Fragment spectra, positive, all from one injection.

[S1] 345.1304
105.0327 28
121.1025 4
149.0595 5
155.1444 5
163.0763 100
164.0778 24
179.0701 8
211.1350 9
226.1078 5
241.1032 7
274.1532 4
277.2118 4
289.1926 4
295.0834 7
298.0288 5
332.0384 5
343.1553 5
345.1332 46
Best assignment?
Best ion formula, uncertain: C17H22NaO6+. RT = 258 s

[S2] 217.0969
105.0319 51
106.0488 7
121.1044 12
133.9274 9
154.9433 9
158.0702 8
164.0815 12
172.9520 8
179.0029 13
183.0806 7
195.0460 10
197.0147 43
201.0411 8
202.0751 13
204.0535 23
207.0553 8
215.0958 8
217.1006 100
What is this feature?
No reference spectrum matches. Formula: undetermined. RT = 259 s

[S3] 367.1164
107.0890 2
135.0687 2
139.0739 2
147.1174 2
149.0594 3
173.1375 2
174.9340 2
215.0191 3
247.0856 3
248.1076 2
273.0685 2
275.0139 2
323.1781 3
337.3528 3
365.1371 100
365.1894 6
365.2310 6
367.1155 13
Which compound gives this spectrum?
Best ion formula, uncertain: C19H20NaO6+. This scan alone may not settle the call. Some main peaks are unassigned, so the spectrum may be mixed. RT = 259 s

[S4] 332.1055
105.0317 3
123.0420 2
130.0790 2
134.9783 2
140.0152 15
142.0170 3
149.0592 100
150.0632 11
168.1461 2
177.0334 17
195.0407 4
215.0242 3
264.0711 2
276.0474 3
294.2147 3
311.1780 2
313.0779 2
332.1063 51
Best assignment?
Best ion formula, uncertain: C18H19ClNO3+. This scan alone may not settle the call. (p = 0.77). RT = 260 s.
Assigned peaks: 332.1063: C18H19ClNO3+ (precursor) | 149.0592: C9H9O2+ (loss of C9H10ClNO)

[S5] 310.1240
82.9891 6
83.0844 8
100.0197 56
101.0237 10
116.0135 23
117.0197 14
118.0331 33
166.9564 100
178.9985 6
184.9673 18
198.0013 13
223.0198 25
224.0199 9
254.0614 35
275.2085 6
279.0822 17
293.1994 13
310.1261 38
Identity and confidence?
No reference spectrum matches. Formula: undetermined. Mass differences fit CH5N to 279.0822, C4H8 to 254.0614. RT = 261 s

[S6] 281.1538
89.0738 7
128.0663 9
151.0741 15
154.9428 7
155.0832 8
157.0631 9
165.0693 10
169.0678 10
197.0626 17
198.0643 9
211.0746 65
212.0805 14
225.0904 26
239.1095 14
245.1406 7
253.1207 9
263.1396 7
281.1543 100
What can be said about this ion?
Ion formula C19H21O2+; adduct and structure open. RT = 262 s

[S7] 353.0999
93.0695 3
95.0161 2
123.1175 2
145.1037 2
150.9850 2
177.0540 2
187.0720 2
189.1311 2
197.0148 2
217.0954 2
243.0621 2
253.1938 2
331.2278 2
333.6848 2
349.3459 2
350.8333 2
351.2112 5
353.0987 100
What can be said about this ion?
Best ion formula, uncertain: C18H18NaO6+. This scan alone may not settle the call. RT = 266 s

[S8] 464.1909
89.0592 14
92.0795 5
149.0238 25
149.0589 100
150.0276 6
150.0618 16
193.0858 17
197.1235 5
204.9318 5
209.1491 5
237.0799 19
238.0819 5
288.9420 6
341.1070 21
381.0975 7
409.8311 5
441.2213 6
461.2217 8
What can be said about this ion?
Ion C23H30NO9+, likely [M+NH4]+ of C23H26O9; structure open. Likely class: Benzene and substituted derivatives. This scan alone may not settle the call. (p = 0.92). RT = 266 s.
Assigned peaks: 193.0858: C11H13O3+ | 149.0589: C9H9O2+ | 149.0238: C8H5O3+ | 89.0592: C4H9O2+
Ranked candidates for C23H26O9 [M+NH4]+: O=C(OCCOCCOC(=O)c1ccccc1C(=O)OCCOCCO)c1ccccc1 (in silico) (0.20) | not listed (0.80)

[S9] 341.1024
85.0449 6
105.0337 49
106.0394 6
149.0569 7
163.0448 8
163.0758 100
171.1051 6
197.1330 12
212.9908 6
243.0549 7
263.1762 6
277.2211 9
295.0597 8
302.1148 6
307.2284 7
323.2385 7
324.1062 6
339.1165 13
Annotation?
Best ion formula, uncertain: C19H17O6+. (p = 0.83). RT = 266 s.
Assigned peaks: 295.0597: C17H11O5+ (loss of C2H6O) | 163.0758: C10H11O2+ (loss of C9H6O4) | 105.0337: C7H5O+

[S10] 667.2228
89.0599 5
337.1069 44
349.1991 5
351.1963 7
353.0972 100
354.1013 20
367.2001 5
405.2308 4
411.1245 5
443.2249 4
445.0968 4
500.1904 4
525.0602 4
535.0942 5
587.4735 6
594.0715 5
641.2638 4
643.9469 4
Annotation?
Best ion formula, uncertain: C31H39O16+. (p = 0.82). RT = 269 s.
Assigned peaks: 445.0968: C18H21O13+ | 351.1963: C23H27O3+ | 349.1991: C20H29O5+ | 337.1069: C20H17O5+ | 89.0599: C4H9O2+

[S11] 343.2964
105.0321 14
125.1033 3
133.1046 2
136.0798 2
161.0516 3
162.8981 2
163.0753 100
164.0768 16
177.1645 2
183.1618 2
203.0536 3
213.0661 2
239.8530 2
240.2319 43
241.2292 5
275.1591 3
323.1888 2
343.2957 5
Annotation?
Best ion formula, uncertain: C19H39N2O3+. This scan alone may not settle the call. (p = 0.87). RT = 269 s.
Assigned peaks: 343.2957: C19H39N2O3+ (precursor) | 240.2319: C15H30NO+ (loss of C4H9NO2) | 163.0753: C10H11O2+ (loss of C9H28N2O)

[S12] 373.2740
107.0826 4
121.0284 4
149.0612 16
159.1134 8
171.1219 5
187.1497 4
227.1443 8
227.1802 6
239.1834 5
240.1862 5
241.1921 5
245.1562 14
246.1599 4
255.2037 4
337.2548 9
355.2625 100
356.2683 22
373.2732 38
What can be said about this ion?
Ion C24H37O3+, likely [M+H]+ of C24H36O3; structure open. Likely class: Steroids and steroid derivatives. (p = 0.86). RT = 270 s.
Assigned peaks: 373.2732: C24H37O3+ (precursor) | 355.2625: C24H35O2+ (loss of H2O) | 227.1802: C17H23+ (loss of C7H14O3)

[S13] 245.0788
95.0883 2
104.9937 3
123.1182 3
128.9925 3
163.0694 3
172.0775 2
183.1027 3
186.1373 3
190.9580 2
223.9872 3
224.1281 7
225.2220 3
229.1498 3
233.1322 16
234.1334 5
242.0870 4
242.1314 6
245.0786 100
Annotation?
Best ion formula, uncertain: C12H14NaO4+. This scan alone may not settle the call. RT = 271 s

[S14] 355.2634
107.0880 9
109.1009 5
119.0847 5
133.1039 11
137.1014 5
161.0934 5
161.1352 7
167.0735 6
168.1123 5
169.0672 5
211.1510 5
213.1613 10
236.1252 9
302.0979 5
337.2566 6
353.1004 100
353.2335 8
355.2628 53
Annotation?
Ion formula C24H35O2+; adduct and structure open. This scan alone may not settle the call. Some main peaks are unassigned, so the spectrum may be mixed. RT = 271 s

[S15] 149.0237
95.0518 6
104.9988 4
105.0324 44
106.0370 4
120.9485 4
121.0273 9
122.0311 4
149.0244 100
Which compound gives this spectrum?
Ion formula C8H5O3+; adduct and structure open. This scan alone may not settle the call. (p = 0.94). RT = 272 s.
Assigned peaks: 149.0244: C8H5O3+ (precursor) | 121.0273: C7H5O2+ (loss of CO) | 105.0324: C7H5O+ (loss of CO2)

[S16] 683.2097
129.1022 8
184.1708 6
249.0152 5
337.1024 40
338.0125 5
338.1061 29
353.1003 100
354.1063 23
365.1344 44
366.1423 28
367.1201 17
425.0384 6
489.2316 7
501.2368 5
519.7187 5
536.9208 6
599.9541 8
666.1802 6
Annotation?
Best ion formula, uncertain: C36H36NaO12+. (p = 0.60). RT = 273 s.
Assigned peaks: 367.1201: C12H24NaO11+ | 366.1423: C20H23NaO5+• | 365.1344: C20H22NaO5+

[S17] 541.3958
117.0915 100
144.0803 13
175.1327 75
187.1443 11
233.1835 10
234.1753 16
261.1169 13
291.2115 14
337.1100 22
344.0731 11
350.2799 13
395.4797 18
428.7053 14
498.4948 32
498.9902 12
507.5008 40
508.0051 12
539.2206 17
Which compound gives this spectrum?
Ion formula C27H57O10+; adduct and structure open. This scan alone may not settle the call. Some main peaks are unassigned, so the spectrum may be mixed. RT = 275 s

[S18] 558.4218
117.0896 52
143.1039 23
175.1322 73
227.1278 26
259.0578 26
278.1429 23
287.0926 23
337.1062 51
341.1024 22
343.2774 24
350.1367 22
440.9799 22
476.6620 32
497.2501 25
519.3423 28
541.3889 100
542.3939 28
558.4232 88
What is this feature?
Best ion formula, uncertain: C27H60NO10+. This scan alone may not settle the call. Some main peaks are unassigned, so the spectrum may be mixed. RT = 275 s

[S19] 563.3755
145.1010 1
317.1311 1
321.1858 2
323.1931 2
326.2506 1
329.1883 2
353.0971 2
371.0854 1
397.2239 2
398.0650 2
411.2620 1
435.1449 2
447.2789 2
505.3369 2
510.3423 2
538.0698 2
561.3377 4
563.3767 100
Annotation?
Ion formula C27H56NaO10+; adduct and structure open. This ion alone may not settle the call. RT = 276 s

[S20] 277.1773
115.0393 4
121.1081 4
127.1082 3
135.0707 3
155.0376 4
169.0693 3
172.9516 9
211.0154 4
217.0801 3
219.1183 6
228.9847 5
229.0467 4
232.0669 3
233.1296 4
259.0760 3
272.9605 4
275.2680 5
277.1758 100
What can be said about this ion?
Best ion formula, uncertain: C15H26NaO3+. This scan alone may not settle the call. RT = 276 s

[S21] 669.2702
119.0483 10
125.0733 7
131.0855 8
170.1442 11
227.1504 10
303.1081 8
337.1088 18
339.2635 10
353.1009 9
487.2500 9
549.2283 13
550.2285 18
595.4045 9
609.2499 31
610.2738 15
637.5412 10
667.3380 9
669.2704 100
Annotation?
Best ion formula, uncertain: C30H46NaO15+. This scan alone may not settle the call. RT = 278 s

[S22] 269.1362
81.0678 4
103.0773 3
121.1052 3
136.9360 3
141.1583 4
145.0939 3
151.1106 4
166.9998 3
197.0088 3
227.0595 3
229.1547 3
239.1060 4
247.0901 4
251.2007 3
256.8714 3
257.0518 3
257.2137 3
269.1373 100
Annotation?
Best ion formula, uncertain: C12H22NaO5+. This ion alone may not settle the call. RT = 278 s

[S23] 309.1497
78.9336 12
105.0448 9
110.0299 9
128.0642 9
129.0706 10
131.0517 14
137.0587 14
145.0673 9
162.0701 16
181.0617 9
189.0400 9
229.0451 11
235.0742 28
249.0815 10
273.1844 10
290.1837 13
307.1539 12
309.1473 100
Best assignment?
Ion formula C20H21O3+; adduct and structure open. This scan alone may not settle the call. RT = 279 s

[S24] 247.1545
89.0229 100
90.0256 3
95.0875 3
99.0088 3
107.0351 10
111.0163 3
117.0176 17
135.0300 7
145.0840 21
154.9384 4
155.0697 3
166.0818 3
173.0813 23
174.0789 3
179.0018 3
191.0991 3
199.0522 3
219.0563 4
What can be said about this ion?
Ion C12H23O5+, likely [M+H]+ of C12H22O5; structure open. This scan alone may not settle the call. (p = 0.90). RT = 282 s.
Assigned peaks: 173.0813: C8H13O4+ (loss of C4H10O) | 117.0176: C4H5O4+ (loss of C8H18O) | 89.0229: C3H5O3+ (loss of C9H18O2)
Ranked candidates for C12H22O5 [M+H]+: dibutyl (s)-malate, CCCCOC(=O)CC(O)C(=O)OCCCC (0.17) | butyl 2-(2-butoxy-2-oxoethoxy)acetate, CCCCOC(=O)COCC(=O)OCCCC (0.05) | not listed (0.78)

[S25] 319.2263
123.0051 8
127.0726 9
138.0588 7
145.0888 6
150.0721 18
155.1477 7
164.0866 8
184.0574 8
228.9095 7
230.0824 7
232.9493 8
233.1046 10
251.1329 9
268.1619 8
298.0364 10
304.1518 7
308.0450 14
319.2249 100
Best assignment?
Ion formula C20H31O3+; adduct and structure open. This scan alone may not settle the call. RT = 284 s

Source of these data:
Species: Homo sapiens
Mass spectrometer: maXis
Material: feces
Project: Danone fermentation study
Accession: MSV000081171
